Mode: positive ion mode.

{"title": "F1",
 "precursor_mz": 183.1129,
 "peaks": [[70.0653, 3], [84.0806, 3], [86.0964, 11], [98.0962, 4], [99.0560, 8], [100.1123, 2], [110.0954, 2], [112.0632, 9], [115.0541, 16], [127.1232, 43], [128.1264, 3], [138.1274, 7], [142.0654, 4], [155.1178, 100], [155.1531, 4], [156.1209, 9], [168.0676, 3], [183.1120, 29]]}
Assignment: Ion C9H15N2O2+, likely [M+H]+ of C9H14N2O2; structure open. Retention 199 s.
Possible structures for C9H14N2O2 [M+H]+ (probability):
  Cyclo(dehydroala-Leu), C=C1NC(=O)C(CC(C)C)NC1=O: 25%
  Brevibactin B, CC=C1NC(=O)C(C(C)C)NC1=O: 4%
  none of these: 71%
Assigned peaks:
  86.0964: C5H12N+
  99.0560: C4H7N2O+
  127.1232: C7H15N2+
  155.1178: C8H15N2O+
  183.1120: C9H15N2O2+ (precursor)

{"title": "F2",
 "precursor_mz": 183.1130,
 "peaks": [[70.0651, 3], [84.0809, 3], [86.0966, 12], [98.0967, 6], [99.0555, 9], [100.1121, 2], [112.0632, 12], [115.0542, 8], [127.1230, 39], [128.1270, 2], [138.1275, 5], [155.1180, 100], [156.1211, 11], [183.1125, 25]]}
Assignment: Ion C9H15N2O2+, likely [M+H]+ of C9H14N2O2; structure open. Retention 212 s.
Possible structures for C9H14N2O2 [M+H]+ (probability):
  Cyclo(dehydroala-Leu), C=C1NC(=O)C(CC(C)C)NC1=O: 25%
  Brevibactin B, CC=C1NC(=O)C(C(C)C)NC1=O: 4%
  none of these: 71%
Assigned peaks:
  86.0966: C5H12N+
  98.0967: C6H12N+
  99.0555: C4H7N2O+
  127.1230: C7H15N2+
  155.1180: C8H15N2O+
  183.1125: C9H15N2O2+ (precursor)

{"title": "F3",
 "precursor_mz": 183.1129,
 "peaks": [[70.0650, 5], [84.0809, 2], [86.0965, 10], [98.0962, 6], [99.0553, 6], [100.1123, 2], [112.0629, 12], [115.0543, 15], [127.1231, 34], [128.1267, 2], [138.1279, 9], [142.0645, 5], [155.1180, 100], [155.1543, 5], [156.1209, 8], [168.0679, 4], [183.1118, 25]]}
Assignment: Ion C9H15N2O2+, likely [M+H]+ of C9H14N2O2; structure open. Retention 213 s.
Possible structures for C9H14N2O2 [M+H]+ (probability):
  Cyclo(dehydroala-Leu), C=C1NC(=O)C(CC(C)C)NC1=O: 25%
  Brevibactin B, CC=C1NC(=O)C(C(C)C)NC1=O: 4%
  none of these: 71%
Assigned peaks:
  70.0650: C4H8N+
  86.0965: C5H12N+
  98.0962: C6H12N+
  99.0553: C4H7N2O+
  127.1231: C7H15N2+
  155.1180: C8H15N2O+
  183.1118: C9H15N2O2+ (precursor)

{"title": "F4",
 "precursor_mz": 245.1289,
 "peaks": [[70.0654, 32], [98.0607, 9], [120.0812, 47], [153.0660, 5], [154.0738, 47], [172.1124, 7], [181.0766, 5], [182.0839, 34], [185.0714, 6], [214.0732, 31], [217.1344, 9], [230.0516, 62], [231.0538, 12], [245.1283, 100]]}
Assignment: Composition C14H17N2O2+; not identified further. Likely class: Carboxylic acids and derivatives. Retention 214 s.
Assigned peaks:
  70.0654: C4H8N+
  98.0607: C5H8NO+
  120.0812: C8H10N+
  153.0660: C7H9N2O2+
  154.0738: C7H10N2O2+•
  172.1124: C12H14N+
  181.0766: C12H9N2+
  182.0839: C12H10N2+•
  185.0714: C11H9N2O+
  217.1344: C13H17N2O+
  245.1283: C14H17N2O2+ (precursor)

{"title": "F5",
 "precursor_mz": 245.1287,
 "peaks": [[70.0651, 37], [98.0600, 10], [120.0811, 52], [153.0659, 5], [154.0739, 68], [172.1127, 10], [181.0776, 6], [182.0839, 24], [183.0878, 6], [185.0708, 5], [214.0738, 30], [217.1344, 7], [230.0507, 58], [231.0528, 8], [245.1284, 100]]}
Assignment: [M+H]+ of C14H16N2O2; a weak lead is cyclo(L-Phe-D-Pro), O=C1NC(Cc2ccccc2)C(=O)N2CCCC12 or something close to it. Likely class: Carboxylic acids and derivatives. Retention 215 s.
Possible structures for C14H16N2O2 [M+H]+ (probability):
  cyclo(L-Phe-D-Pro), O=C1NC(Cc2ccccc2)C(=O)N2CCCC12: 65%
  O=C1NC(=O)C(Cc2ccccc2)N2CCCC12: 4%
  none of these: 31%
Assigned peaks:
  70.0651: C4H8N+
  98.0600: C5H8NO+
  120.0811: C8H10N+
  153.0659: C7H9N2O2+
  154.0739: C7H10N2O2+•
  172.1127: C12H14N+
  182.0839: C12H10N2+•
  185.0708: C11H9N2O+
  217.1344: C13H17N2O+
  245.1284: C14H17N2O2+ (precursor)

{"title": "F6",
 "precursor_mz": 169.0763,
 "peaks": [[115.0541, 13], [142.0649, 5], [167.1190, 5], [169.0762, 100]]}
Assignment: [M+H]+ of C11H8N2; best candidate, uncertain: Norharman, c1ccc2c(c1)[nH]c1cnccc12. Likely class: Indoles and derivatives. Retention 215 s.
Possible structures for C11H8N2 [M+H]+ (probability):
  Norharman, c1ccc2c(c1)[nH]c1cnccc12: 55%
  5-Carboline, c1ccc2c(c1)[nH]c1ccncc12: 4%
  none of these: 41%
Assigned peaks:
  115.0541: C9H7+
  142.0649: C10H8N+
  169.0762: C11H9N2+ (precursor)

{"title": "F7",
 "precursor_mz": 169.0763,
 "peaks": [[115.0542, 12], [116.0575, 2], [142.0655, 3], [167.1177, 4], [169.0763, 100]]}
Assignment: [M+H]+ of C11H8N2; best candidate, uncertain: Norharman, c1ccc2c(c1)[nH]c1cnccc12. Likely class: Indoles and derivatives. Retention 216 s.
Possible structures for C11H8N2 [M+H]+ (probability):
  Norharman, c1ccc2c(c1)[nH]c1cnccc12: 55%
  5-Carboline, c1ccc2c(c1)[nH]c1ccncc12: 4%
  none of these: 41%
Assigned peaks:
  115.0542: C9H7+
  142.0655: C10H8N+
  169.0763: C11H9N2+ (precursor)

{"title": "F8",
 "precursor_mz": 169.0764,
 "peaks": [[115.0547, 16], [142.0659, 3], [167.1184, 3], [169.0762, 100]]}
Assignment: [M+H]+ of C11H8N2; best candidate, uncertain: Norharman, c1ccc2c(c1)[nH]c1cnccc12. Likely class: Indoles and derivatives. Retention 218 s.
Possible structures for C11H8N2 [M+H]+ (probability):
  Norharman, c1ccc2c(c1)[nH]c1cnccc12: 55%
  5-Carboline, c1ccc2c(c1)[nH]c1ccncc12: 4%
  none of these: 41%
Assigned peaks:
  115.0547: C9H7+
  142.0659: C10H8N+
  169.0762: C11H9N2+ (precursor)

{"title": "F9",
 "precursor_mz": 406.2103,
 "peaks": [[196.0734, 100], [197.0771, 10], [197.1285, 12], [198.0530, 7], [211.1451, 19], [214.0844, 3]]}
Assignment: Tentative formulas, best first: C22H29N3NaO3+ (score 0.12, explains 100%). Retention 221 s.

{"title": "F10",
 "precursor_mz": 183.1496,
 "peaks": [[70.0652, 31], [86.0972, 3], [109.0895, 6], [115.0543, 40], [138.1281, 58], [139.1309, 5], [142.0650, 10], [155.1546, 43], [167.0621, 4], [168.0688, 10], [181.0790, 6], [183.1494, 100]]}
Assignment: Best ion formula, uncertain: C10H19N2O+. Retention 226 s.
Assigned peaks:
  70.0652: C4H8N+
  86.0972: C5H12N+
  138.1281: C9H16N+
  155.1546: C9H19N2+
  183.1494: C10H19N2O+ (precursor)

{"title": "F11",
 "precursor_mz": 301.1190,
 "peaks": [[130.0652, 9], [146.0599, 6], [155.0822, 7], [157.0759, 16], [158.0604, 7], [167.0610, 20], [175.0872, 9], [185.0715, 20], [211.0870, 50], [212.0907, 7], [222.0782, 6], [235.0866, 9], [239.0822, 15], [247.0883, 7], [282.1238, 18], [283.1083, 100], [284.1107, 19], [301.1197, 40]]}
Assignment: [M+H]+ of C16H16N2O4; best candidate, uncertain: 3,4,5-trihydroxy-1-(9H-pyrido[3,4-b]indol-1-yl)pentan-1-one, O=C(CC(O)C(O)CO)c1nccc2c1[nH]c1ccccc12. Retention 226 s.
Possible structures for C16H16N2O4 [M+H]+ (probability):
  3,4,5-trihydroxy-1-(9H-pyrido[3,4-b]indol-1-yl)pentan-1-one, O=C(CC(O)C(O)CO)c1nccc2c1[nH]c1ccccc12: 55%
  3,4,5-trihydroxy-2-(9H-pyrido[3,4-b]indol-1-yl)pentanal, O=CC(c1nccc2c1[nH]c1ccccc12)C(O)C(O)CO: 4%
  none of these: 41%
Assigned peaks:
  130.0652: C9H8N+
  146.0599: C9H8NO+
  155.0822: C7H11N2O2+
  157.0759: C10H9N2+
  158.0604: C10H8NO+
  167.0610: C11H7N2+
  175.0872: C10H11N2O+
  185.0715: C11H9N2O+
  211.0870: C13H11N2O+
  235.0866: C15H11N2O+
  239.0822: C14H11N2O2+
  283.1083: C16H15N2O3+
  301.1197: C16H17N2O4+ (precursor)

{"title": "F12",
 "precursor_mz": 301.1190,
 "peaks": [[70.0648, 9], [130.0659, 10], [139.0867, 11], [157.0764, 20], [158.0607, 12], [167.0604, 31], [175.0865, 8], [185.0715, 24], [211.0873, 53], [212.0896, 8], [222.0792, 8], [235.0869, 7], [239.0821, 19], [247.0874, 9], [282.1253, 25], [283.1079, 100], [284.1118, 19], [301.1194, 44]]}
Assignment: [M+H]+ of C16H16N2O4; best candidate, uncertain: 3,4,5-trihydroxy-1-(9H-pyrido[3,4-b]indol-1-yl)pentan-1-one, O=C(CC(O)C(O)CO)c1nccc2c1[nH]c1ccccc12. Retention 227 s.
Possible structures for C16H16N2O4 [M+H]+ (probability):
  3,4,5-trihydroxy-1-(9H-pyrido[3,4-b]indol-1-yl)pentan-1-one, O=C(CC(O)C(O)CO)c1nccc2c1[nH]c1ccccc12: 55%
  3,4,5-trihydroxy-2-(9H-pyrido[3,4-b]indol-1-yl)pentanal, O=CC(c1nccc2c1[nH]c1ccccc12)C(O)C(O)CO: 4%
  none of these: 41%
Assigned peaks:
  70.0648: C4H8N+
  130.0659: C9H8N+
  139.0867: C7H11N2O+
  157.0764: C10H9N2+
  158.0607: C10H8NO+
  167.0604: C11H7N2+
  175.0865: C10H11N2O+
  185.0715: C11H9N2O+
  211.0873: C13H11N2O+
  235.0869: C15H11N2O+
  239.0821: C14H11N2O2+
  247.0874: C16H11N2O+
  283.1079: C16H15N2O3+
  301.1194: C16H17N2O4+ (precursor)

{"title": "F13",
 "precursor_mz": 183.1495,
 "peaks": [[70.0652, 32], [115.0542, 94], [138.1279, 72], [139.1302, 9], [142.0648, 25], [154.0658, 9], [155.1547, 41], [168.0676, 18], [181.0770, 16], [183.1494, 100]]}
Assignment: Best ion formula, uncertain: C10H19N2O+. Retention 228 s.

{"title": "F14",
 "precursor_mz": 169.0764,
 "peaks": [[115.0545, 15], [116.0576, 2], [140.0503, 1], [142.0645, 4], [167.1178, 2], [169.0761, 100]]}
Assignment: [M+H]+ of C11H8N2; best candidate, uncertain: Norharman, c1ccc2c(c1)[nH]c1cnccc12. Likely class: Indoles and derivatives. Retention 229 s.
Possible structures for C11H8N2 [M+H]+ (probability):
  Norharman, c1ccc2c(c1)[nH]c1cnccc12: 55%
  5-Carboline, c1ccc2c(c1)[nH]c1ccncc12: 4%
  none of these: 41%
Assigned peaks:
  115.0545: C9H7+
  140.0503: C10H6N+
  142.0645: C10H8N+
  169.0761: C11H9N2+ (precursor)

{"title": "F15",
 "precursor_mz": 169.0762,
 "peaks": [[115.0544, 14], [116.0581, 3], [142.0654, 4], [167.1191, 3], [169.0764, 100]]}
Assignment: [M+H]+ of C11H8N2; best candidate, uncertain: Norharman, c1ccc2c(c1)[nH]c1cnccc12. Likely class: Indoles and derivatives. Retention 231 s.
Possible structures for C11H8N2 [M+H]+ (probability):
  Norharman, c1ccc2c(c1)[nH]c1cnccc12: 55%
  5-Carboline, c1ccc2c(c1)[nH]c1ccncc12: 4%
  none of these: 41%
Assigned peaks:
  115.0544: C9H7+
  142.0654: C10H8N+
  169.0764: C11H9N2+ (precursor)

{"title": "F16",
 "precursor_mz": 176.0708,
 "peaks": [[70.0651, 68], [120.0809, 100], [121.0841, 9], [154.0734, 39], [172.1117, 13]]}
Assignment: Composition C10H10NO2+; not identified further. Retention 240 s.

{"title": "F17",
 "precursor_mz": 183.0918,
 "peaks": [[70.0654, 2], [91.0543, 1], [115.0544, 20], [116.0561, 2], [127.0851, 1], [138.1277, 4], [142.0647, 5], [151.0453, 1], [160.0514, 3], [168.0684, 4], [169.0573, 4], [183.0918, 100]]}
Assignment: Likely Harman, Cc1nccc2c1[nH]c1ccccc12 (C12H10N2, [M+H]+). Likely class: Harmala alkaloids. Retention 243 s.
Possible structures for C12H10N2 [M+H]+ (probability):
  Harman, Cc1nccc2c1[nH]c1ccccc12: 90%
  none of these: 10%
Assigned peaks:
  91.0543: C7H7+
  115.0544: C9H7+
  142.0647: C10H8N+
  168.0684: C11H8N2+•
  183.0918: C12H11N2+ (precursor)

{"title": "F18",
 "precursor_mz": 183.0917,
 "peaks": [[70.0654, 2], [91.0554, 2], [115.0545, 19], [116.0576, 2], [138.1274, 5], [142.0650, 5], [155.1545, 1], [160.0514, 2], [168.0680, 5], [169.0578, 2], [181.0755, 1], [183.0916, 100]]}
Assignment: Likely Harman, Cc1nccc2c1[nH]c1ccccc12 (C12H10N2, [M+H]+). Likely class: Harmala alkaloids. Retention 244 s.
Possible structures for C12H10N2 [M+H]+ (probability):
  Harman, Cc1nccc2c1[nH]c1ccccc12: 88%
  none of these: 12%
Assigned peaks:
  115.0545: C9H7+
  142.0650: C10H8N+
  168.0680: C11H8N2+•
  183.0916: C12H11N2+ (precursor)

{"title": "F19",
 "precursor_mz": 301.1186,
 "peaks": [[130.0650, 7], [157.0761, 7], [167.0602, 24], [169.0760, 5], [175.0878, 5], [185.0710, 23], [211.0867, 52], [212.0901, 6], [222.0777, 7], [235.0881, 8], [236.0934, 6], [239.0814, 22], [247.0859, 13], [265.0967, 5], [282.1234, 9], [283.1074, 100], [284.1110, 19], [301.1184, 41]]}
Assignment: [M+H]+ of C16H16N2O4; best candidate, uncertain: 3,4,5-trihydroxy-1-(9H-pyrido[3,4-b]indol-1-yl)pentan-1-one, O=C(CC(O)C(O)CO)c1nccc2c1[nH]c1ccccc12. Retention 244 s.
Possible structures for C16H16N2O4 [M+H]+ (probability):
  3,4,5-trihydroxy-1-(9H-pyrido[3,4-b]indol-1-yl)pentan-1-one, O=C(CC(O)C(O)CO)c1nccc2c1[nH]c1ccccc12: 55%
  3,4,5-trihydroxy-2-(9H-pyrido[3,4-b]indol-1-yl)pentanal, O=CC(c1nccc2c1[nH]c1ccccc12)C(O)C(O)CO: 4%
  none of these: 41%
Assigned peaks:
  130.0650: C9H8N+
  157.0761: C10H9N2+
  167.0602: C11H7N2+
  169.0760: C11H9N2+
  185.0710: C11H9N2O+
  211.0867: C13H11N2O+
  239.0814: C14H11N2O2+
  247.0859: C16H11N2O+
  265.0967: C16H13N2O2+
  283.1074: C16H15N2O3+
  301.1184: C16H17N2O4+ (precursor)

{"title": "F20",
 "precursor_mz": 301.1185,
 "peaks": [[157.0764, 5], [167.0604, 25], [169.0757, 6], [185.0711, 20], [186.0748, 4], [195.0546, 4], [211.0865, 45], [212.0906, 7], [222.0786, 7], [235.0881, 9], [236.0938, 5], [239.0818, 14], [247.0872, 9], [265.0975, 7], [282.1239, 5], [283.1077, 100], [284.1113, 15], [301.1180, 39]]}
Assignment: [M+H]+ of C16H16N2O4; best candidate, uncertain: 3,4,5-trihydroxy-1-(9H-pyrido[3,4-b]indol-1-yl)pentan-1-one, O=C(CC(O)C(O)CO)c1nccc2c1[nH]c1ccccc12. Retention 246 s.
Possible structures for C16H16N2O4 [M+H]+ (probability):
  3,4,5-trihydroxy-1-(9H-pyrido[3,4-b]indol-1-yl)pentan-1-one, O=C(CC(O)C(O)CO)c1nccc2c1[nH]c1ccccc12: 55%
  3,4,5-trihydroxy-2-(9H-pyrido[3,4-b]indol-1-yl)pentanal, O=CC(c1nccc2c1[nH]c1ccccc12)C(O)C(O)CO: 4%
  none of these: 41%
Assigned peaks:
  157.0764: C10H9N2+
  167.0604: C11H7N2+
  169.0757: C11H9N2+
  185.0711: C11H9N2O+
  195.0546: C12H7N2O+
  211.0865: C13H11N2O+
  239.0818: C14H11N2O2+
  247.0872: C16H11N2O+
  265.0975: C16H13N2O2+
  283.1077: C16H15N2O3+
  301.1180: C16H17N2O4+ (precursor)

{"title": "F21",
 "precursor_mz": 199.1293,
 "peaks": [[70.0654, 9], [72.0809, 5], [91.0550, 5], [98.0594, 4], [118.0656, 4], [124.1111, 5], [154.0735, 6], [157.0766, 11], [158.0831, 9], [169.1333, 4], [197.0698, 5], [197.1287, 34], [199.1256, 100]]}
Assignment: No confident match or formula. Retention 249 s.

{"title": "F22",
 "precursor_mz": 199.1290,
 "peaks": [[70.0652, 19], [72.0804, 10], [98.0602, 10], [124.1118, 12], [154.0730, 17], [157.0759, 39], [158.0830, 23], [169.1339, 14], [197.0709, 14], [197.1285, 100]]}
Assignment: Unknown. Retention 250 s.

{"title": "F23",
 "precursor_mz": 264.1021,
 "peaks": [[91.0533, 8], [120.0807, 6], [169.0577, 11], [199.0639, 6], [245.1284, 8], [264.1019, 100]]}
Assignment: Best ion formula, uncertain: C17H14NO2+. This scan alone may not settle the call. Retention 250 s.

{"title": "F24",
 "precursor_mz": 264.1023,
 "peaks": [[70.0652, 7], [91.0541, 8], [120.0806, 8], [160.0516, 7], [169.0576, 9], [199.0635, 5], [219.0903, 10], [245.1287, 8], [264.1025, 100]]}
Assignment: Best ion formula, uncertain: C17H14NO2+. This scan alone may not settle the call. Retention 251 s.

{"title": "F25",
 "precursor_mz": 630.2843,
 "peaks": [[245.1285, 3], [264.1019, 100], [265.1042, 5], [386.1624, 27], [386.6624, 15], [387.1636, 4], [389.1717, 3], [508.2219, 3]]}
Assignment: Tentative formulas, best first: C32H44N3O8S+ (score 0.11, explains 83%). Retention 252 s.

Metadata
Sample origin: Burkholderia
Instrument: impact
Sample metadata: extract: ethyl acetate; time: 48 h; medium: LB
Title: Burkholderia trimethoprim LB
Repository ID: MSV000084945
